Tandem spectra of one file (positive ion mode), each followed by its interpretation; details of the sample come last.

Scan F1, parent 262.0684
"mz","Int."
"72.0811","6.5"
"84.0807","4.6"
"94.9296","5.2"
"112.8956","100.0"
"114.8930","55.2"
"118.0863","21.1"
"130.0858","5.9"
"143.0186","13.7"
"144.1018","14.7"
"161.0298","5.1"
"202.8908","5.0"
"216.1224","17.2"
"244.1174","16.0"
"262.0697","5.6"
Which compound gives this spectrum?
Composition C11H13NNaO5+; not identified further. This ion alone may not settle the call. Much of the strong signal is not assigned to this ion. tR 0.3 min.

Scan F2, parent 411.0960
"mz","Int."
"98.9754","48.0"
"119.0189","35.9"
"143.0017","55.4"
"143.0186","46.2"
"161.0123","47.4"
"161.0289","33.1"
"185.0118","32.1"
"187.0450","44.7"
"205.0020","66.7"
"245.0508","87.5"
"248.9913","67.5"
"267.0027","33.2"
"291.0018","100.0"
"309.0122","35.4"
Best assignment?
Reads as metal adduct ion. Confidence 0.50. tR 0.3 min.

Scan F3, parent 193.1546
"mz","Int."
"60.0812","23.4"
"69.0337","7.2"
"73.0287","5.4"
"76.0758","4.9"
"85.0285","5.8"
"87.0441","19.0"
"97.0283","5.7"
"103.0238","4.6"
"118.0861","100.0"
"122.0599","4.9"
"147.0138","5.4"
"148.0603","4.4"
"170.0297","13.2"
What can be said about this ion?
Best ion formula, uncertain: C8H21N2O3+. Confidence 0.55. tR 0.3 min.
Peak assignments: 118.0861 C5H12NO2+ (loss of C3H9NO) | 97.0283 C5H5O2+ (loss of C3H16N2O) | 87.0441 C4H7O2+ | 85.0285 C4H5O2+ | 76.0758 C3H10NO+ | 73.0287 C3H5O2+ | 69.0337 C4H5O+ | 60.0812 C3H10N+

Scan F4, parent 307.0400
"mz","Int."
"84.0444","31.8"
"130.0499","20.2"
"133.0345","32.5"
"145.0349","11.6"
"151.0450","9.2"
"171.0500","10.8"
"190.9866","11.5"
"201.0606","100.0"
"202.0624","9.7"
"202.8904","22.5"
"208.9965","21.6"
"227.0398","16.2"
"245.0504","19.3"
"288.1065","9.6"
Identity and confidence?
Low-mass fragments fit 84.0444 C4H6NO+. Commonly read as 84.0444 (glutamate or glutamine fragment), though other structures fit. Formula: undetermined. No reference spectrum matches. tR 0.3 min.

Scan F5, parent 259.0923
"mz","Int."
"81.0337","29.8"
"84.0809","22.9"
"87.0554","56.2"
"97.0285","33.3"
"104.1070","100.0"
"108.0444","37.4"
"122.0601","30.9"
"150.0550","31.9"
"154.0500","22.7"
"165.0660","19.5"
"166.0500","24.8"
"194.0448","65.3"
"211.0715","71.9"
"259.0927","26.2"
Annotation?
Composition C10H15N2O6+; not identified further. Confidence 0.99. tR 0.4 min.
Peak assignments: 259.0927 C10H15N2O6+ (precursor) | 211.0715 C9H11N2O4+ (loss of CH4O2) | 194.0448 C9H8NO4+ (loss of CH7NO2) | 166.0500 C8H8NO3+ (loss of C2H7NO3) | 165.0660 C8H9N2O2+ (loss of C2H6O4) | 154.0500 C7H8NO3+ | 150.0550 C8H8NO2+ | 122.0601 C7H8NO+ | 108.0444 C6H6NO+ | 97.0285 C5H5O2+ | 87.0554 C3H7N2O+ | 84.0809 C5H10N+ | 81.0337 C5H5O+

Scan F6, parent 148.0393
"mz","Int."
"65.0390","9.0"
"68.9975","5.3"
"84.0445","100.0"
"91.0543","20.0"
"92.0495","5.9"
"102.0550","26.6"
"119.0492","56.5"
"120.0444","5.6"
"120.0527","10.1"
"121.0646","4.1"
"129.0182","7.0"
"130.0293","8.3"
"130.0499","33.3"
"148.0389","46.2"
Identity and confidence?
Composition C8H6NO2+; not identified further. A better scan would help confirm this. tR 0.4 min.

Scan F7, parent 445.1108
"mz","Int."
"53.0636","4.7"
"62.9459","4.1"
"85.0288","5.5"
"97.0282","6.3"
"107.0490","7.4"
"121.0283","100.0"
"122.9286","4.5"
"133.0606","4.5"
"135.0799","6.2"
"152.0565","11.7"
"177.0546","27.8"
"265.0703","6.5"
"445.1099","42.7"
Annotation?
Low-mass fragments fit 107.0490 C7H7O+, 97.0282 C5H5O2+, 85.0288 C4H5O2+. Formula: undetermined. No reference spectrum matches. tR 0.4 min.

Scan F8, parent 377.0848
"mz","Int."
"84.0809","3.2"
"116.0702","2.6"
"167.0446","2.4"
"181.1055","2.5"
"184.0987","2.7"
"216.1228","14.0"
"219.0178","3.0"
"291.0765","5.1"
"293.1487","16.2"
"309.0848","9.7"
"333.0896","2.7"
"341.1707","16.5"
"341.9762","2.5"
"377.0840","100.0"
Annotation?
Low-mass fragments fit 116.0702 C5H10NO2+, 84.0809 C5H10N+. Commonly read as 84.0809 (lysine or pipecolate immonium), though other structures fit. Formula: undetermined. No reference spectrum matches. tR 0.6 min.

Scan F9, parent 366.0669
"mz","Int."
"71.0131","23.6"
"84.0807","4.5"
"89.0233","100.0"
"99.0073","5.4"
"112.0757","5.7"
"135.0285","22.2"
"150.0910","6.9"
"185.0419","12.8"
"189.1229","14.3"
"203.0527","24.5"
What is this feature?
Low-mass fragments fit 150.0910 C9H12NO+, 112.0757 C6H10NO+, 99.0073 C4H3O3+, 89.0233 C3H5O3+, 71.0131 C3H3O2+. Formula candidates: C13H20NO7S2+ 0.44. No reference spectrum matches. tR 0.6 min.

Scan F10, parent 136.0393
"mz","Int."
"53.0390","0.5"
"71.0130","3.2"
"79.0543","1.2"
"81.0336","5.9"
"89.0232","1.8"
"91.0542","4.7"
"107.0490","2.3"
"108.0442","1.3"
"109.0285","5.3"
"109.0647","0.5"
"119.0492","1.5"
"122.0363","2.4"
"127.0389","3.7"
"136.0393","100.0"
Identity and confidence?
Composition C7H6NO2+; not identified further. tR 0.6 min.

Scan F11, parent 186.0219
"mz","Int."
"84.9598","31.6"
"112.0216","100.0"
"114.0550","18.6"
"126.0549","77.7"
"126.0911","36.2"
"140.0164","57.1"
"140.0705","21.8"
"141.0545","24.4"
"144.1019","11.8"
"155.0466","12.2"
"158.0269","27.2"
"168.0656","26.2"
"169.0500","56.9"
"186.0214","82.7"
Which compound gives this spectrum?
Likely formula C7H7NO3S ([M+H]+, ion C7H8NO3S+). Confidence 0.82. tR 0.6 min.
Peak assignments: 186.0214 C7H8NO3S+ (precursor) | 158.0269 C6H8NO2S+ (loss of CO) | 140.0164 C6H6NOS+ (loss of CH2O2) | 126.0549 C6H8NO2+ (loss of COS) | 114.0550 C5H8NO2+ (loss of C2OS) | 112.0216 C5H6NS+ (loss of C2H2O3)

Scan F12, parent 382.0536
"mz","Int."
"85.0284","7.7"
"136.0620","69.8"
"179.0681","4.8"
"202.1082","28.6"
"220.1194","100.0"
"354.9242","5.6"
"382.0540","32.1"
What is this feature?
Low-mass fragments fit 136.0620 C5H6N5+, 85.0284 C4H5O2+. Commonly read as 136.0620 (protonated adenine), though other structures fit. Formula: undetermined. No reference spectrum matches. tR 0.6 min.

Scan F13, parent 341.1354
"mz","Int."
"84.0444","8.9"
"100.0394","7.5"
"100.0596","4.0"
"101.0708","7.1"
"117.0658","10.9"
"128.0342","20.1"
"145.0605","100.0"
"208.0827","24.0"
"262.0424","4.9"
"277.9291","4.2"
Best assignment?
Low-mass fragments fit 145.0605 C5H9N2O3+, 128.0342 C5H6NO3+, 117.0658 C4H9N2O2+, 101.0708 C4H9N2O+, 100.0394 C4H6NO2+, 84.0444 C4H6NO+. Formula candidates: C16H17N6O3+ 0.49. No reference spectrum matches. tR 0.7 min.

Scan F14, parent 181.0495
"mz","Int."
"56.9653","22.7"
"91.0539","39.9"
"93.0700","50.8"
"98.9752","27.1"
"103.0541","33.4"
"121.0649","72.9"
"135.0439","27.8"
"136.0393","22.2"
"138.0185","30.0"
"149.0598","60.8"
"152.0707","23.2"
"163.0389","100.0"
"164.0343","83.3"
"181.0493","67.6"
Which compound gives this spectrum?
Likely formula C9H8O4 ([M+H]+, ion C9H9O4+). Confidence 0.75. tR 0.8 min.
Peak assignments: 181.0493 C9H9O4+ (precursor) | 163.0389 C9H7O3+ (loss of H2O) | 135.0439 C8H7O2+ (loss of CH2O2) | 103.0541 C8H7+ (loss of CH2O4) | 93.0700 C7H9+ (loss of C2O4) | 91.0539 C7H7+ (loss of C2H2O4)
Candidates for C9H8O4 [M+H]+, with the chance of each: 11% Caffeic acid, O=C(O)C=Cc1ccc(O)c(O)c1 | 89% something else

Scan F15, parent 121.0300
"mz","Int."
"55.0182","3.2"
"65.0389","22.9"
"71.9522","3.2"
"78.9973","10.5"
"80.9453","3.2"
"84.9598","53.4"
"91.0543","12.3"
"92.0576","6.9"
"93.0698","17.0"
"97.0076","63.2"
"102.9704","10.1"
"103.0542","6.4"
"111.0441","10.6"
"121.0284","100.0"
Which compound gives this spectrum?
Best ion formula, uncertain: C7H5O2+. tR 0.9 min.

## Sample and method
Source given for the study: C57BL/6N
Mass spectrometer: Q Exactive
Preparation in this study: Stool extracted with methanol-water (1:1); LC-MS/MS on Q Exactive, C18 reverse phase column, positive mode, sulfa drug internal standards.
This injection: method: C18 reverse phase, positive mode, Q Exactive; latitude and longitude as deposited: 42.06 N, 87.67 W; extract: methanol-water (1:1); material: rodent bedding; time: pre sleep deprivation
Study: ONR Primary - Stool
